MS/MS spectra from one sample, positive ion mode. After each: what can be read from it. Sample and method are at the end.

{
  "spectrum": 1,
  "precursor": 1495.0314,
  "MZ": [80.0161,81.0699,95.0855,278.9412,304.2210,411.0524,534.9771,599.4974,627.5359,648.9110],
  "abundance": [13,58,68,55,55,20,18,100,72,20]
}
Best ion formula, uncertain: C83H150NO17P2+. This scan alone may not settle the call. Retention 9.2 min. CE 30.

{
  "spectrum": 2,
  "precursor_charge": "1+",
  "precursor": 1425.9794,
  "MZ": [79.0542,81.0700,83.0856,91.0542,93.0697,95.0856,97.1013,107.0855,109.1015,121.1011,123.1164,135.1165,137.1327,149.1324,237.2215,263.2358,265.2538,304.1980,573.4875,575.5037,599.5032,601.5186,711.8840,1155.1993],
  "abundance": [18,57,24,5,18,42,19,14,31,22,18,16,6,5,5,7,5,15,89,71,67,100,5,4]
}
The ion is C79H143O17P2+. Some main peaks are unassigned, so the spectrum may be mixed. Retention 9.2 min. CE 30.

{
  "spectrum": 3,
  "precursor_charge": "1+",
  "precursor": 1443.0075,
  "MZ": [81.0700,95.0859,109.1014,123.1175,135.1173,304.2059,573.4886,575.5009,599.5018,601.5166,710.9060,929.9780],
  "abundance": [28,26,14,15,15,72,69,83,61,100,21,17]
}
The ion is C79H146NO17P2+. This scan alone may not settle the call. Some main peaks are unassigned, so the spectrum may be mixed. Retention 9.2 min. CE 30.

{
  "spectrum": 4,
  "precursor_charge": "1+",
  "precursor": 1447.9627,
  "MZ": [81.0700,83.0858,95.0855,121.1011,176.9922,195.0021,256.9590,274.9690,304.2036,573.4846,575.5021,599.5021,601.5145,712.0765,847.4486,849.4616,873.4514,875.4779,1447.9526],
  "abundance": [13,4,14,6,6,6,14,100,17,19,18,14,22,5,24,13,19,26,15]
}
Best ion formula, uncertain: C79H142NaO17P2+. Estimated probability 0.53. Retention 9.3 min. CE 30.
Peak formulas, by exact mass: m/z 1447.9526 C79H142NaO17P2+ precursor; m/z 304.2036 C19H28O3+•; m/z 274.9690 C3H10NaO9P2+; m/z 256.9590 C3H8NaO8P2+; m/z 195.0021 C3H9NaO6P+; m/z 176.9922 C3H7NaO5P+; m/z 121.1011 C9H13+; m/z 95.0855 C7H11+; m/z 83.0858 C6H11+; m/z 81.0700 C6H9+

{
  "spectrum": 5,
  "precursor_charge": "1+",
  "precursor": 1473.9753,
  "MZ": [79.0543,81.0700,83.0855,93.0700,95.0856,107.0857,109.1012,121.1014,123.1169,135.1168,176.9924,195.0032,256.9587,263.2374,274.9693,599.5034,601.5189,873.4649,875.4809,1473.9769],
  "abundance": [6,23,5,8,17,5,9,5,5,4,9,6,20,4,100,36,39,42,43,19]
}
Likely the lipid CL 72:7 (C81H144O17P2, [M+Na]+). Estimated probability 0.74. Retention 9.3 min. CE 30.
Peak formulas, by exact mass: m/z 1473.9769 C81H144NaO17P2+ precursor; m/z 274.9693 C3H10NaO9P2+; m/z 263.2374 C18H31O+; m/z 256.9587 C3H8NaO8P2+; m/z 195.0032 C3H9NaO6P+; m/z 176.9924 C3H7NaO5P+; m/z 135.1168 C10H15+; m/z 123.1169 C9H15+; m/z 121.1014 C9H13+; m/z 109.1012 C8H13+; m/z 107.0857 C8H11+; m/z 95.0856 C7H11+; m/z 93.0700 C7H9+; m/z 83.0855 C6H11+; m/z 81.0700 C6H9+; m/z 79.0543 C6H7+

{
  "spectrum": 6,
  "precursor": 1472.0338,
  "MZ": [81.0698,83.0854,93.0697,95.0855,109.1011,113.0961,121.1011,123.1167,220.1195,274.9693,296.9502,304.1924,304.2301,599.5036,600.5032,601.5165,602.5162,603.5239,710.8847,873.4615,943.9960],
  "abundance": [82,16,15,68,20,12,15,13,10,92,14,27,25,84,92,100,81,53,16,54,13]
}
Fragments with one fitting formula: 123.1167 C9H15+, 121.1011 C9H13+, 113.0961 C7H13O+, 109.1011 C8H13+, 95.0855 C7H11+, 93.0697 C7H9+, 83.0854 C6H11+, 81.0698 C6H9+. Retention 9.3 min. CE 30.

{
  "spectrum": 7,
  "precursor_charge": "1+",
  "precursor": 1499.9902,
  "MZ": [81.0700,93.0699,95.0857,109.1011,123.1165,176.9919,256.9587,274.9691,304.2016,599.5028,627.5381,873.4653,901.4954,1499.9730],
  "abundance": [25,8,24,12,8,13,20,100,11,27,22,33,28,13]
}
Best ion formula, uncertain: C83H146NaO17P2+. Estimated probability 0.80. Retention 9.3 min. CE 30.
Peak formulas, by exact mass: m/z 274.9691 C3H10NaO9P2+; m/z 256.9587 C3H8NaO8P2+; m/z 176.9919 C3H7NaO5P+; m/z 123.1165 C9H15+; m/z 109.1011 C8H13+; m/z 95.0857 C7H11+; m/z 93.0699 C7H9+; m/z 81.0700 C6H9+

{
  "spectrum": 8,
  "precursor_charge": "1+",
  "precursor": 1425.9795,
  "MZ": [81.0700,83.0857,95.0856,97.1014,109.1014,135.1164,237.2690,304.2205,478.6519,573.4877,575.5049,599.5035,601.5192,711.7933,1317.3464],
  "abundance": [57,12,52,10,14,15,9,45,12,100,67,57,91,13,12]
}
Best ion formula, uncertain: C79H143O17P2+. This ion alone may not settle the call. Some main peaks are unassigned, so the spectrum may be mixed. Retention 9.3 min. CE 30.

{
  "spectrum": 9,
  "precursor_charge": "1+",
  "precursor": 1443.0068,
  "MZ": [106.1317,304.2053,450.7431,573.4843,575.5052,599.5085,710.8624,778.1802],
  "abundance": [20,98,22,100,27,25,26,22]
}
Best ion formula, uncertain: C79H146NO17P2+. Some main peaks are unassigned, so the spectrum may be mixed. Retention 9.3 min. CE 30.

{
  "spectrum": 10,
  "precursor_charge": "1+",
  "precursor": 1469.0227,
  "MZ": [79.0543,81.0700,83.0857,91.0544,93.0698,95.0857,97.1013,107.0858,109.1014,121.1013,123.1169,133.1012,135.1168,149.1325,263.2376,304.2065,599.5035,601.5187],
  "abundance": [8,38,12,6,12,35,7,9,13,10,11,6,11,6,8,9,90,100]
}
The ion is C81H148NO17P2+. Some main peaks are unassigned, so the spectrum may be mixed. Retention 9.3 min. CE 30.

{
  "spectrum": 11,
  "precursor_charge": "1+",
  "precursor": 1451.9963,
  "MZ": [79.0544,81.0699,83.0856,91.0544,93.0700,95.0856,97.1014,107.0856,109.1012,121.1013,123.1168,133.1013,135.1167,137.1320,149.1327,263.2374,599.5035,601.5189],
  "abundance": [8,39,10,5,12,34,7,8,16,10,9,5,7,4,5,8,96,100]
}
Best ion formula, uncertain: C81H145O17P2+. Some main peaks are unassigned, so the spectrum may be mixed. Retention 9.3 min. CE 30.

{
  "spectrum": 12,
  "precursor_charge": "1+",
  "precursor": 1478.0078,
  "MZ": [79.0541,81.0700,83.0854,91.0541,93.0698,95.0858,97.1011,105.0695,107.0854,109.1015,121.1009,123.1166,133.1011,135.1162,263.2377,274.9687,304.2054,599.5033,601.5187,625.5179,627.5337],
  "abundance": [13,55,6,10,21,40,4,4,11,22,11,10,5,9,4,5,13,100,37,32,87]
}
Best ion formula, uncertain: C83H147O17P2+. Some main peaks are unassigned, so the spectrum may be mixed. Retention 9.3 min. CE 30.

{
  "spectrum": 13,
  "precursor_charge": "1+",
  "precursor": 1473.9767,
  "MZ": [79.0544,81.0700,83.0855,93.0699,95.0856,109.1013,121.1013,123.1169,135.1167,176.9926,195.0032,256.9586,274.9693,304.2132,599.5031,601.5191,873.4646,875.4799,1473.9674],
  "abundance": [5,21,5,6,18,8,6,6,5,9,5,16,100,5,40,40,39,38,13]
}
Likely the lipid CL 72:7 (C81H144O17P2, [M+Na]+). Retention 9.3 min. CE 30.

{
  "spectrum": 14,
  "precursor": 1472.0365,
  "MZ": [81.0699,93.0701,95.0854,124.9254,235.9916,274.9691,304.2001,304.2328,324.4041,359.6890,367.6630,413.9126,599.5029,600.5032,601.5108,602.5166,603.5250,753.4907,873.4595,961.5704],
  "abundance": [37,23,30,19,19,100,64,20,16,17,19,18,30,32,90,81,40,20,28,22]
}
Best ion formula, uncertain: C81H150NO17P2+. The selected precursor is its M+1 isotope peak. Retention 9.3 min. CE 30.

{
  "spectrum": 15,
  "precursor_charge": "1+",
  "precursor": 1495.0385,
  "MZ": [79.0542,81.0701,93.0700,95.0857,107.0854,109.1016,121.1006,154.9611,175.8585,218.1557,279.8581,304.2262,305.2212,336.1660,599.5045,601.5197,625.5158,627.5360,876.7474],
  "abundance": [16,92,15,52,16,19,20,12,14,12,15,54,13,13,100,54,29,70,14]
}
Best ion formula, uncertain: C83H150NO17P2+. Retention 9.3 min. CE 30.

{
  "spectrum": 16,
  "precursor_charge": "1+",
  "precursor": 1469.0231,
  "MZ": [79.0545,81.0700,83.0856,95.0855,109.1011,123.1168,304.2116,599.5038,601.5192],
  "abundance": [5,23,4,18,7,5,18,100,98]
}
Best ion formula, uncertain: C81H148NO17P2+. Some main peaks are unassigned, so the spectrum may be mixed. Retention 9.3 min. CE 30.

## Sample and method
Organism or sample type: Homo sapiens
MS platform: Thermo Q Exactive HF hybrid Orbitrap
Material: iPSC-derived cardiomyocytes
Method: reversed phase C18, positive mode
Time: 6 days
Mass range: highmz
Genotype: HADHA knockout
Treatment: fatty acid supplementation
Study: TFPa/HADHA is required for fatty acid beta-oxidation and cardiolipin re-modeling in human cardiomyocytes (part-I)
